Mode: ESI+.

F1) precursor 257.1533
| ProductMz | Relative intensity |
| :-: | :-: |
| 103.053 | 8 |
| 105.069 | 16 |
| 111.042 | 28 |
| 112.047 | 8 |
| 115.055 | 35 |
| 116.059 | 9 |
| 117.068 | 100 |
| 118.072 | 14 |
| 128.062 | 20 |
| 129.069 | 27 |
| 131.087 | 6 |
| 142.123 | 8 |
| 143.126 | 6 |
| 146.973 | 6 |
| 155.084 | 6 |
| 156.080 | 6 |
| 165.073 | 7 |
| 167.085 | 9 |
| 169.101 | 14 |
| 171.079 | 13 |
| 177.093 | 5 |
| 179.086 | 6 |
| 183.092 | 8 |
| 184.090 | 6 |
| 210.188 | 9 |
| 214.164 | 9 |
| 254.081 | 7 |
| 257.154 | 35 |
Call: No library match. Ranked ion formulas (unconfirmed): C17H21O2+ (66% of fragment height). Assuming C17H21O2+: peaks explained: 179.086 C14H11+, 171.079 C12H11O+, 169.101 C13H13+, 167.085 C13H11+, 155.084 C12H11+, 129.069 C10H9+, 117.068 C9H9+, 115.055 C9H7+, 111.042 C6H7O2+, 105.069 C8H9+, 103.053 C8H7+. RT = 8.5 min

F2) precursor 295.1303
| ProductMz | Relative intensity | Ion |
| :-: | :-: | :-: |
| 103.053 | 15 | C8H7+ |
| 120.080 | 63 |  |
| 121.083 | 10 |  |
| 135.043 | 8 | C8H7O2+ |
| 162.053 | 17 | C9H8NO2+ |
| 162.091 | 9 | C10H12NO+ |
| 166.089 | 9 |  |
| 167.086 | 13 | C13H11+ |
| 176.071 | 7 | C10H10NO2+ |
| 188.109 | 8 |  |
| 190.086 | 100 | C11H12NO2+ |
| 191.087 | 17 |  |
| 195.081 | 10 |  |
| 202.085 | 7 | C12H12NO2+ |
| 204.102 | 7 | C12H14NO2+ |
| 205.110 | 84 |  |
| 206.114 | 15 |  |
| 213.092 | 14 |  |
| 219.081 | 12 |  |
| 236.083 | 19 |  |
| 237.089 | 21 |  |
| 238.087 | 15 |  |
| 252.100 | 7 |  |
| 264.114 | 7 |  |
| 266.117 | 43 |  |
| 279.141 | 10 |  |
| 280.134 | 18 |  |
| 281.141 | 24 |  |
Call: Likely formula C14H18N2O5 ([M+H]+, ion C14H19N2O5+). This scan alone may not settle the call. RT = 8.8 min

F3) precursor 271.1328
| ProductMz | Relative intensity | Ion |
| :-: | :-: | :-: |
| 95.047 | 2 |  |
| 105.032 | 100 | C7H5O+ |
| 106.036 | 7 |  |
| 123.043 | 23 | C7H7O2+ |
| 137.022 | 9 | C7H5O3+ |
| 179.070 | 8 | C10H11O3+ |
| 183.080 | 4 |  |
| 229.085 | 11 | C14H13O3+ |
Call: Ion formula probably C17H19O3+. RT = 8.4 min

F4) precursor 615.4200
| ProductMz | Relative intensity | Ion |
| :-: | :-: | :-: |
| 106.064 | 12 | C7H8N+ |
| 135.091 | 92 | C8H11N2+ |
| 136.095 | 7 |  |
| 154.158 | 7 | C10H20N+ |
| 199.180 | 56 | C11H23N2O+ |
| 203.154 | 14 | C13H19N2+ |
| 227.175 | 100 |  |
| 228.178 | 11 |  |
| 248.176 | 85 | C14H22N3O+ |
| 249.178 | 14 |  |
| 267.243 | 8 | C16H31N2O+ |
| 276.170 | 97 |  |
| 277.174 | 14 |  |
| 295.238 | 11 |  |
| 316.238 | 12 | C19H30N3O+ |
| 340.259 | 43 |  |
| 341.262 | 10 |  |
| 344.233 | 17 | C20H30N3O2+ |
| 389.255 | 79 | C21H33N4O3+ |
| 390.257 | 15 |  |
| 453.344 | 14 |  |
| 457.317 | 10 |  |
| 474.343 | 20 |  |
| 502.338 | 42 |  |
| 503.341 | 14 |  |
| 587.427 | 19 | C32H55N6O4+ |
| 588.429 | 6 |  |
| 615.421 | 25 | C33H55N6O5+ precursor |
Call: [M+H]+ of C33H54N6O5; probably GameXPeptide F, CC(C)CC1NC(=O)C(Cc2ccc(N)cc2)NC(=O)C(CC(C)C)NC(=O)C(CC(C)C)NC(=O)C(CC(C)C)NC1=O or a near isomer. RT = 8.5 min.
Candidates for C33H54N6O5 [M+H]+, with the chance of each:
  GameXPeptide F, CC(C)CC1NC(=O)C(Cc2ccc(N)cc2)NC(=O)C(CC(C)C)NC(=O)C(CC(C)C)NC(=O)C(CC(C)C)NC1=O (73%)
  something else (27%)

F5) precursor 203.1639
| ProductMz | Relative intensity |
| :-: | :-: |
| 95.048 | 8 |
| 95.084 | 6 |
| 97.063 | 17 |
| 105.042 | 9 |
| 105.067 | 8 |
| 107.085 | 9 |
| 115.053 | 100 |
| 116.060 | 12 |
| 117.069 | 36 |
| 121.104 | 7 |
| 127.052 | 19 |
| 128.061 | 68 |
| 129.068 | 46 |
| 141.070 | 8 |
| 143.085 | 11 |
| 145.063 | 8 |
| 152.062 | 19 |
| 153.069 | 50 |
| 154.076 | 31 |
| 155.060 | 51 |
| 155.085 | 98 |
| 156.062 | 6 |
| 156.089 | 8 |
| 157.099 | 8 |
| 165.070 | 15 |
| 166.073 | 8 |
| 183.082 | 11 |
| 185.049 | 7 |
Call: Ion formula probably C11H23O3+. This ion alone may not settle the call. Some main peaks are unassigned, so the spectrum may be mixed. RT = 8.4 min

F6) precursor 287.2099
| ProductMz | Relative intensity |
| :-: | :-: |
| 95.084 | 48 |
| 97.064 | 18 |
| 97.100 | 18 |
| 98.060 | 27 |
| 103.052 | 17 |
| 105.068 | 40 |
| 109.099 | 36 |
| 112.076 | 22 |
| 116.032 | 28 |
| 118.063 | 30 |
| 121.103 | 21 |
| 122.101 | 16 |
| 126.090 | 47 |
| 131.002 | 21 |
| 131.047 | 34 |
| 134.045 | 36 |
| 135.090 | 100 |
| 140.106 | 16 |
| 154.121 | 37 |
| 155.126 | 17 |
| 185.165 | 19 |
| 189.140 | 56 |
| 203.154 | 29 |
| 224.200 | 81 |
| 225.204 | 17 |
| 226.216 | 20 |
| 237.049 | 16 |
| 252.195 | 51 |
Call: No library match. No formula scored well. Small ions: 97.100 C7H13+. RT = 8.0 min

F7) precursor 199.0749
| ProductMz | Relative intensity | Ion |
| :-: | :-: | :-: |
| 98.058 | 30 |  |
| 106.990 | 11 |  |
| 116.977 | 16 |  |
| 124.110 | 14 |  |
| 128.061 | 26 |  |
| 129.068 | 14 | C10H9+ |
| 131.086 | 7 |  |
| 140.070 | 7 |  |
| 141.070 | 9 | C11H9+ |
| 141.138 | 9 |  |
| 151.055 | 13 | C12H7+ |
| 152.061 | 100 |  |
| 153.068 | 46 | C12H9+ |
| 154.074 | 32 |  |
| 161.058 | 10 | C10H9O2+ |
| 165.071 | 43 |  |
| 166.073 | 9 |  |
| 169.065 | 11 | C12H9O+ |
| 176.062 | 17 |  |
| 178.076 | 17 |  |
| 179.061 | 8 |  |
| 181.065 | 33 | C13H9O+ |
| 184.052 | 8 |  |
| 194.074 | 7 |  |
| 195.081 | 9 |  |
| 197.061 | 7 |  |
| 197.128 | 21 |  |
| 199.073 | 18 | C13H11O2+ precursor |
Call: Ion formula probably C13H11O2+. This scan alone may not settle the call. RT = 8.8 min

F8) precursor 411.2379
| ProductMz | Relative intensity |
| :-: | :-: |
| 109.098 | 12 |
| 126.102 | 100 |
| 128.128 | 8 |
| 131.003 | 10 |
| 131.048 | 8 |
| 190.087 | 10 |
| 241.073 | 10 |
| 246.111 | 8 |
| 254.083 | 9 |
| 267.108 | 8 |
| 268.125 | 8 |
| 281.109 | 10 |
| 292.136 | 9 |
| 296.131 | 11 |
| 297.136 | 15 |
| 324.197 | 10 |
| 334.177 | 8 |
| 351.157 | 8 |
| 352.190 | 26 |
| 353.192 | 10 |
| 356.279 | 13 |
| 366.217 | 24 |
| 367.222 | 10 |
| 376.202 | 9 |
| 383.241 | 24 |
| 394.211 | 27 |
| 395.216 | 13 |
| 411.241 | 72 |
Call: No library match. Ranked ion formulas (unconfirmed): C20H35N4O3S+ (87% of fragment height). Mass differences fit NH3 to 394.211, CO to 383.241, CH3NO to 366.217. RT = 8.2 min

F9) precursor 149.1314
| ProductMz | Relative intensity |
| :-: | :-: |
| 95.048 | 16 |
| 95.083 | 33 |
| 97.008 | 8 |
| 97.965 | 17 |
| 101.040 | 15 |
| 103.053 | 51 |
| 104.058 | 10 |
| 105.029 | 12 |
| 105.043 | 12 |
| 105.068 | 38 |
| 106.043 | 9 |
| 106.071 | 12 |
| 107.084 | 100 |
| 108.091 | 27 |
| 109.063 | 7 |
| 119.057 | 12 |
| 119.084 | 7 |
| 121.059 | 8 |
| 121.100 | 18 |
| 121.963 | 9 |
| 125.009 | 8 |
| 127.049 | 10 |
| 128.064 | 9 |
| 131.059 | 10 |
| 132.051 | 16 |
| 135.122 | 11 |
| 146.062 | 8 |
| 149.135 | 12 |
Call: Ion formula C11H17+; adduct and structure open. Some main peaks are unassigned, so the spectrum may be mixed. RT = 8.3 min

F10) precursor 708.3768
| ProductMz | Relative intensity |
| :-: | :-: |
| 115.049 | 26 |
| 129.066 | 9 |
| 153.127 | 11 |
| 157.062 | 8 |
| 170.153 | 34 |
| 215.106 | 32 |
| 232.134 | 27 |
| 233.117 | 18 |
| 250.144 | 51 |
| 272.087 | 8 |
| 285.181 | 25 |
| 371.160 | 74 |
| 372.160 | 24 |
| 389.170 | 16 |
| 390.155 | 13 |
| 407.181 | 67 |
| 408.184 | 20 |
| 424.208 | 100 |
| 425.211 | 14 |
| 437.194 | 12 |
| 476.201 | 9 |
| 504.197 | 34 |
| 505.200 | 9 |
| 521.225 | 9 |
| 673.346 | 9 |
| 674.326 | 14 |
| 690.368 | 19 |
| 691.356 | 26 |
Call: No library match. No formula scored well. Mass differences fit H2O to 690.368. RT = 8.7 min

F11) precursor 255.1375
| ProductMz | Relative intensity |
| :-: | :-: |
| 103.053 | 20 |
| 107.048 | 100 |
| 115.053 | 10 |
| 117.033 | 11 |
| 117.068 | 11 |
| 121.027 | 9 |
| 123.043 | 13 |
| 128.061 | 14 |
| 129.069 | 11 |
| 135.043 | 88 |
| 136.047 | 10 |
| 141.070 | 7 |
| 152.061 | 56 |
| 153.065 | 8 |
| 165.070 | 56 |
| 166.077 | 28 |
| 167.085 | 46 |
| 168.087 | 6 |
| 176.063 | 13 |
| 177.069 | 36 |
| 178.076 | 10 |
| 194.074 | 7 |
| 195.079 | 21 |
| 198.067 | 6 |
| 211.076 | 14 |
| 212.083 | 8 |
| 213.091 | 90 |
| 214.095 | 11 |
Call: Reads as calcium adduct ion (CaC14H24Na+). RT = 8.8 min

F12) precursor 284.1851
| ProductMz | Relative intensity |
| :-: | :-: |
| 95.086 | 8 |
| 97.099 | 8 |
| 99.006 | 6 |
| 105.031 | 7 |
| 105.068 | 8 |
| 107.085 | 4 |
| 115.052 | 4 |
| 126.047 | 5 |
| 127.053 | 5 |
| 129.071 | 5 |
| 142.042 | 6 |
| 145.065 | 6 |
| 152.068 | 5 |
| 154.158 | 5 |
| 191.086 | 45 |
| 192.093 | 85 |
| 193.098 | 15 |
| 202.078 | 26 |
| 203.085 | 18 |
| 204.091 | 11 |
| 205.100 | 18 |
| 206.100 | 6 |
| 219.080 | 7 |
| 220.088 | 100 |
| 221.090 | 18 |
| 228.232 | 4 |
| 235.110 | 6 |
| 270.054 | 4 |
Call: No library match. No formula scored well. Small ions: 97.099 C7H13+, 95.086 C7H11+. RT = 8.1 min

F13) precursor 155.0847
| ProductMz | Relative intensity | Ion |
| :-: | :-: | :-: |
| 95.047 | 6 |  |
| 95.067 | 7 |  |
| 97.007 | 6 |  |
| 98.084 | 9 |  |
| 100.942 | 5 |  |
| 102.045 | 12 |  |
| 103.054 | 10 | C8H7+ |
| 105.045 | 17 |  |
| 106.992 | 8 |  |
| 108.080 | 5 |  |
| 115.053 | 68 | C9H7+ |
| 116.060 | 7 |  |
| 116.976 | 21 |  |
| 126.045 | 8 |  |
| 127.053 | 26 | C10H7+ |
| 128.061 | 71 |  |
| 129.069 | 66 | C10H9+ |
| 130.072 | 10 |  |
| 139.058 | 8 |  |
| 141.069 | 7 | C11H9+ |
| 142.078 | 6 |  |
| 145.033 | 5 |  |
| 145.065 | 12 |  |
| 147.072 | 8 |  |
| 151.056 | 13 |  |
| 152.060 | 41 |  |
| 153.069 | 100 |  |
| 155.083 | 55 | C12H11+ precursor |
Call: Ion formula C12H11+; adduct and structure open. RT = 8.4 min

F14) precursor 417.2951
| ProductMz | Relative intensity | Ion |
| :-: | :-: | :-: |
| 95.084 | 13 | C7H11+ |
| 96.080 | 5 | C6H10N+ |
| 104.033 | 37 | C3H6NO3+ |
| 105.069 | 7 | C8H9+ |
| 107.084 | 9 | C8H11+ |
| 109.100 | 69 | C8H13+ |
| 111.115 | 5 | C8H15+ |
| 121.100 | 5 | C9H13+ |
| 133.100 | 17 | C10H13+ |
| 135.117 | 5 | C10H15+ |
| 255.232 | 5 | C16H31O2+ |
| 267.230 | 7 | C17H31O2+ |
| 280.262 | 15 | C18H34NO+ |
| 292.263 | 67 | C19H34NO+ |
| 293.266 | 13 |  |
| 294.279 | 24 | C19H36NO+ |
| 295.284 | 5 |  |
| 303.230 | 5 | C20H31O2+ |
| 309.242 | 16 | C19H33O3+ |
| 310.274 | 71 | C19H36NO2+ |
| 311.278 | 12 |  |
| 320.258 | 13 | C20H34NO2+ |
| 328.284 | 7 | C19H38NO3+ |
| 338.269 | 32 | C20H36NO3+ |
| 339.272 | 6 |  |
| 356.279 | 100 | C20H38NO4+ |
| 357.283 | 19 |  |
| 417.296 | 26 | C21H41N2O6+ precursor |
Call: Likely formula C21H40N2O6 ([M+H]+, ion C21H41N2O6+). RT = 8.2 min

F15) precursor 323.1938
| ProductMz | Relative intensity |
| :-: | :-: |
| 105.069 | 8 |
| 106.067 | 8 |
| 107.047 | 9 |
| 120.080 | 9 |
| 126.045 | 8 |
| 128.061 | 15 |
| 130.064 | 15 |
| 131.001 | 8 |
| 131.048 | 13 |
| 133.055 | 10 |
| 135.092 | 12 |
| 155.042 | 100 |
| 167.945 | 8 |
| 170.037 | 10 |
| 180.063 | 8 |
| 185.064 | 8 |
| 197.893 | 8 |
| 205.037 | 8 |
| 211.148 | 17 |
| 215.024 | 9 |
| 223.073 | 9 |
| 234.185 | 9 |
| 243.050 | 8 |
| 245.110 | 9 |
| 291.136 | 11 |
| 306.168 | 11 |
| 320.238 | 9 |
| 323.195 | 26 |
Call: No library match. Ranked ion formulas (unconfirmed): C17H27N2O4+ (62% of fragment height). Assuming C17H27N2O4+: peaks explained: 306.168 C17H24NO4+, 234.185 C15H24NO+, 211.148 C16H19+, 180.063 C9H10NO3+, 155.042 C6H7N2O3+, 135.092 C8H11N2+, 131.048 C9H7O+, 130.064 C9H8N+, 107.047 C7H7O+, 105.069 C8H9+. Mass differences fit NH3 to 306.168. RT = 8.1 min

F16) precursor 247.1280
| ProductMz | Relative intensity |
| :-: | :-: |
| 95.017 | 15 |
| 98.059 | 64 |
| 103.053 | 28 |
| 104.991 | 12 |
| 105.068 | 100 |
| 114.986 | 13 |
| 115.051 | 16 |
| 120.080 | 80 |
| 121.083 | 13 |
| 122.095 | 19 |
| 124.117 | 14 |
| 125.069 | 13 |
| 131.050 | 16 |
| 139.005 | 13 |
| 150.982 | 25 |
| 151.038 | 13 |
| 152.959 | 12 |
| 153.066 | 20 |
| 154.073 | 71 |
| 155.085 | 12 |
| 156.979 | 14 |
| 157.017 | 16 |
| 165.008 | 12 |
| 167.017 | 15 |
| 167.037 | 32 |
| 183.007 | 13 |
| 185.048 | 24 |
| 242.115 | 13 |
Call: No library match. Ranked ion formulas (unconfirmed): C10H19N2O5+ (59% of fragment height). RT = 8.4 min

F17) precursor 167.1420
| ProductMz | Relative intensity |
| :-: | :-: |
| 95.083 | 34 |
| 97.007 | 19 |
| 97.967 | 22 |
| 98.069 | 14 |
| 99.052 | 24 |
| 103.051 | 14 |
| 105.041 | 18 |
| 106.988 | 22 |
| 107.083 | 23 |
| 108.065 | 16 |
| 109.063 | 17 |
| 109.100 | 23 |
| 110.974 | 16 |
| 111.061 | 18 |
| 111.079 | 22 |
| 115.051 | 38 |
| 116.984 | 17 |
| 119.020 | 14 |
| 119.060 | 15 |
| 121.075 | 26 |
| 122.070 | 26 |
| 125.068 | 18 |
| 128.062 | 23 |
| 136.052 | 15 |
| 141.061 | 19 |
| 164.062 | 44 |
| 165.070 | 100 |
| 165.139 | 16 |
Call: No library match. No formula scored well. Mass differences fit C4H8 to 111.079. RT = 8.4 min

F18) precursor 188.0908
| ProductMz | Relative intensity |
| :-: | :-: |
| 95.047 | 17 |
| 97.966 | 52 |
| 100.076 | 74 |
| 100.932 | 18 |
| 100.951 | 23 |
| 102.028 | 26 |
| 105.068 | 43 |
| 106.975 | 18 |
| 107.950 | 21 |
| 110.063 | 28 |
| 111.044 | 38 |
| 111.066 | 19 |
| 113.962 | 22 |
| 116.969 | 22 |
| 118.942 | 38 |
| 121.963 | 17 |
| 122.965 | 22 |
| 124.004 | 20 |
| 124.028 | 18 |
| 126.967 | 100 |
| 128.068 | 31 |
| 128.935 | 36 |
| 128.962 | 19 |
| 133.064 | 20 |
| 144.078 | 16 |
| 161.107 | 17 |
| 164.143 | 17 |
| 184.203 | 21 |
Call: Ion formula probably C8H14NO4+. Some main peaks are unassigned, so the spectrum may be mixed. RT = 8.6 min

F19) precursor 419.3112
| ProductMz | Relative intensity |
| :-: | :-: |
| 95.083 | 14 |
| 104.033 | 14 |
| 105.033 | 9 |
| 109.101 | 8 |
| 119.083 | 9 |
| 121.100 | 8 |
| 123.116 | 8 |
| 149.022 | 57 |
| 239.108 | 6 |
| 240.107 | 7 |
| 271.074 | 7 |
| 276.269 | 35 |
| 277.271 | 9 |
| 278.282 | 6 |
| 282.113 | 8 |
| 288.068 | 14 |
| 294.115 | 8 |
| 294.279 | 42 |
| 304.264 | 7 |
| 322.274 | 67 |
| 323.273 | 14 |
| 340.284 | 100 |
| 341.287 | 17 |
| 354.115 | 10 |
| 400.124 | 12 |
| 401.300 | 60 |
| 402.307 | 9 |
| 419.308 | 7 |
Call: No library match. Ranked ion formulas (unconfirmed): C21H43N2O6+ (82% of fragment height). Mass differences fit H2O to 401.300. RT = 8.1 min

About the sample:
Organism: Photorhabdus or Xenorhabdus
Instrument: impact
Preparation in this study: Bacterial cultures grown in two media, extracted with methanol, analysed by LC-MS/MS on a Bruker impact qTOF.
Sample metadata: material: bacterial culture extract; method: Bruker impact qTOF LC-MS/MS; extract: methanol
Study: PhotoXeno Thai screen
Repository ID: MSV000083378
